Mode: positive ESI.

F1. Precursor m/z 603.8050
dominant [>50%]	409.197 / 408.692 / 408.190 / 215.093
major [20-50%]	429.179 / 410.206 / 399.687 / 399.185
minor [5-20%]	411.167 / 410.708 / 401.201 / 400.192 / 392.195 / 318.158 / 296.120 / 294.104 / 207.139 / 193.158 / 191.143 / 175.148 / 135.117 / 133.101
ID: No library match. Formula: undetermined. Low-mass fragments fit 135.117 C10H15+, 133.101 C10H13+. tR 4.0 min.

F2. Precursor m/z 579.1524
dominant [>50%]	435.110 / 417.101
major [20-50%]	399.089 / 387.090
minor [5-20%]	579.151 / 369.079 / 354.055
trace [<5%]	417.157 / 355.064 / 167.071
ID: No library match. Formula: undetermined. Neutral losses: C6H10O5 to 417.101, C6H12O6 to 399.089. tR 4.2 min.

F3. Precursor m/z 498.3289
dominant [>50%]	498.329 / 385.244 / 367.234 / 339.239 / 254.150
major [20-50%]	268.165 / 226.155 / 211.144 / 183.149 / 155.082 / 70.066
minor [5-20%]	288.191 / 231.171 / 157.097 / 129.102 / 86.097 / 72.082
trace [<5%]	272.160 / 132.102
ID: [M+H]+ of C24H43N5O6; a weak lead is CCC(C)C(N)C(=O)N1CCCC1C(=O)NC(C(=O)NCC(=O)NC(CC(C)C)C(=O)O)C(C)C or something close to it. Likely class: Polypeptides. Confidence 0.51. tR 4.4 min.

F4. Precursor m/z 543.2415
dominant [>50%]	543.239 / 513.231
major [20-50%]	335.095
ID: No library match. Candidate ion formulas, none certain: C24H40NaO12+, score 0.62. Top candidate: [M+Na]+ of C24H40O12. Neutral losses: CH2O to 513.231. tR 4.4 min.

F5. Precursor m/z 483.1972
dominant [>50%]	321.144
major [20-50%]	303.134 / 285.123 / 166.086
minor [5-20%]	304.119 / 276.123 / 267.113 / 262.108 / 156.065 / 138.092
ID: C22H31N2O10+; most likely C22H30N2O10 as [M+H]+. No structure assigned. Confidence 0.89. tR 4.5 min.

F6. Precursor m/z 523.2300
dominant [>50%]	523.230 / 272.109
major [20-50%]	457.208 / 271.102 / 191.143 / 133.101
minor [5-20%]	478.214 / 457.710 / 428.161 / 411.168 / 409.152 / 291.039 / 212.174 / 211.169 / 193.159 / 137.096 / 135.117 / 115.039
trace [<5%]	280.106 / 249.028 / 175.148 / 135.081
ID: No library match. Formula: undetermined. Low-mass fragments fit 137.096 C9H13O+, 133.101 C10H13+, 115.039 C5H7O3+. tR 4.6 min.

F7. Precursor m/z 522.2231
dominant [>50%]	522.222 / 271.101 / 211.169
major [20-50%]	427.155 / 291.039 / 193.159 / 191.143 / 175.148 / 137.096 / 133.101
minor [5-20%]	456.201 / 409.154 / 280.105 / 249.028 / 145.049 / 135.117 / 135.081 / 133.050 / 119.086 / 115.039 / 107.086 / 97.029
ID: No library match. Formula: undetermined. Low-mass fragments fit 137.096 C9H13O+, 133.101 C10H13+, 133.050 C5H9O4+. tR 4.6 min.

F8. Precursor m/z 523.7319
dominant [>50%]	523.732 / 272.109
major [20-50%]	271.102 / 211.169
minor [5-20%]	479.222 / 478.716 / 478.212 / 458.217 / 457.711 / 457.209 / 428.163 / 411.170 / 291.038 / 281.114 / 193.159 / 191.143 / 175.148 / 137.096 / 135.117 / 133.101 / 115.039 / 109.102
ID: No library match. Formula: undetermined. Low-mass fragments fit 137.096 C9H13O+, 135.117 C10H15+, 133.101 C10H13+. tR 4.6 min.

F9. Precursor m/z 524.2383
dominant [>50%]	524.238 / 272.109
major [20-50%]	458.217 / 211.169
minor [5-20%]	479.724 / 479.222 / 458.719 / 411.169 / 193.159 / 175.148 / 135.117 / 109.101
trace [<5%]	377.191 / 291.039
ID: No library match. Formula: undetermined. Low-mass fragments fit 135.117 C10H15+, 109.101 C8H13+. tR 4.6 min.

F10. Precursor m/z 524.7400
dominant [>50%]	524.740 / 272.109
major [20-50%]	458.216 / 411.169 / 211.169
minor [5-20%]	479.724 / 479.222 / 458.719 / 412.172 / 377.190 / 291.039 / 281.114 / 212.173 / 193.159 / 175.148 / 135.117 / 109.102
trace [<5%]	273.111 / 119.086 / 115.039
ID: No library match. Formula: undetermined. Low-mass fragments fit 135.117 C10H15+, 109.102 C8H13+. tR 4.6 min.

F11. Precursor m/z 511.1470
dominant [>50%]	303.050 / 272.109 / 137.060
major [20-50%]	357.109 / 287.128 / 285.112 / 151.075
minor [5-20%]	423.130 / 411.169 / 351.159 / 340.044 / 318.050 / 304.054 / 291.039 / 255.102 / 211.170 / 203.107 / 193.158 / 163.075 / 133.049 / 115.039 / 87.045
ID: C23H27O13+; most likely C23H26O13 as [M+H]+. No structure assigned. A better scan would help confirm this. Confidence 0.73. tR 4.7 min.

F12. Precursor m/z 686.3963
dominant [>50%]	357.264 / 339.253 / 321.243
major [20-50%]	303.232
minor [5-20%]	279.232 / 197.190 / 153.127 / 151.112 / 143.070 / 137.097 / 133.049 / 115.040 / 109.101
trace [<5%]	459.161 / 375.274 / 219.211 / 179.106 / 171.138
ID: Tentative composition C31H60NO15+. Confidence 0.79. tR 5.1 min.

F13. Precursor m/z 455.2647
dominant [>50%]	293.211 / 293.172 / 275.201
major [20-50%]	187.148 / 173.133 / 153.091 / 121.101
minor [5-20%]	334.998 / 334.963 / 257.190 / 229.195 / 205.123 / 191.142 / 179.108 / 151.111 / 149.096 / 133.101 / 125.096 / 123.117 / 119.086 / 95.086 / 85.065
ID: Tentative composition C24H39O8+. Confidence 0.62. tR 5.1 min.

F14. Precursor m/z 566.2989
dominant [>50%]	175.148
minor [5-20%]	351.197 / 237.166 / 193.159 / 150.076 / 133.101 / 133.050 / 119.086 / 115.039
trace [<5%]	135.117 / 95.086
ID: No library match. Formula: undetermined. Low-mass fragments fit 133.101 C10H13+, 133.050 C5H9O4+, 115.039 C5H7O3+. tR 5.1 min.

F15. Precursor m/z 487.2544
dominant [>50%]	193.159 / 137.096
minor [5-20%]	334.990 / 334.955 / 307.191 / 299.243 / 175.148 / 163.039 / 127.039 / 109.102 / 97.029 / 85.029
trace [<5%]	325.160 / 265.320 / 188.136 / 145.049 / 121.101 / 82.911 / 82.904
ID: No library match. Candidate ion formulas, none certain: C24H39O10+, score 0.63. Top candidate: [M+H]+ of C24H38O10. Neutral losses: C6H12O6 to 307.191. Low-mass fragments fit 137.096 C9H13O+, 97.029 C5H5O2+, 85.029 C4H5O2+. tR 5.1 min.

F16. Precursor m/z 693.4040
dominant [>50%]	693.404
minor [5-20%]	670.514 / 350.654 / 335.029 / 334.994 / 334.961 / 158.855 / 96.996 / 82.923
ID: Ion formula C32H62NaO14+; adduct and structure open. This ion alone may not settle the call. tR 5.2 min.

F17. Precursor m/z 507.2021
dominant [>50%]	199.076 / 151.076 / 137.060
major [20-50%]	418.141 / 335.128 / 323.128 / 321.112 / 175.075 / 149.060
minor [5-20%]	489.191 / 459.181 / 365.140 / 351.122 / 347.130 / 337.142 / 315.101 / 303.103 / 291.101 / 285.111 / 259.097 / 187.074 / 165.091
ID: C29H31O8+; most likely C29H30O8 as [M+H]+. No structure assigned. Confidence 0.78. tR 5.2 min.

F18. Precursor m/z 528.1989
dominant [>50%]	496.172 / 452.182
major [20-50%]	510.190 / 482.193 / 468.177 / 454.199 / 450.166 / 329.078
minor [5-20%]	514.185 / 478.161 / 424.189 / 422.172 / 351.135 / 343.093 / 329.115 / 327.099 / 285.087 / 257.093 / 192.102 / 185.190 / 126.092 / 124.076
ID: Tentative composition C26H30N3O9+. Confidence 0.63. tR 5.3 min.

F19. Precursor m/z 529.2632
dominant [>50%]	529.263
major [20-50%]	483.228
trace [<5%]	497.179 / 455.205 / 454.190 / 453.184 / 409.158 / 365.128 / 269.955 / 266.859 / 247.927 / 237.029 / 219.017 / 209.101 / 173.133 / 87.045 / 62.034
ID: Tentative composition C26H41O11+. A better scan would help confirm this. tR 5.3 min.

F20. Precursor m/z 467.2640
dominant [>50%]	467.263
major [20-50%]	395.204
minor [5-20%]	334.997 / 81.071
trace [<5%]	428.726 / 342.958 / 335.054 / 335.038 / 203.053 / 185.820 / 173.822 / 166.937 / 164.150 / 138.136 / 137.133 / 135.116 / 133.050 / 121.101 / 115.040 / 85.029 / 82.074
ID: Tentative composition C25H39O8+. A better scan would help confirm this. tR 5.5 min.

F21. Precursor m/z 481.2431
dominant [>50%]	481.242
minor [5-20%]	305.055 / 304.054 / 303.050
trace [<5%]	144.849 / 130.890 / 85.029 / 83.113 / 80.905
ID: Tentative composition C25H37O9+. A better scan would help confirm this. tR 5.6 min.

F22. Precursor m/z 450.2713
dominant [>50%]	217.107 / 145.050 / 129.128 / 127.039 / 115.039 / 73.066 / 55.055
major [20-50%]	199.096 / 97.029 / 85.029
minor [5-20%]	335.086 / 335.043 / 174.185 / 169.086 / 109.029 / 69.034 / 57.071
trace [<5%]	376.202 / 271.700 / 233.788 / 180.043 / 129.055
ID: Tentative composition C21H40NO9+. Confidence 0.51. tR 6.1 min.

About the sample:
Organism: Anemone
Instrument: Orbitrap Fusion
Material: leaf
Setting: botanical garden, adult live plants
Title: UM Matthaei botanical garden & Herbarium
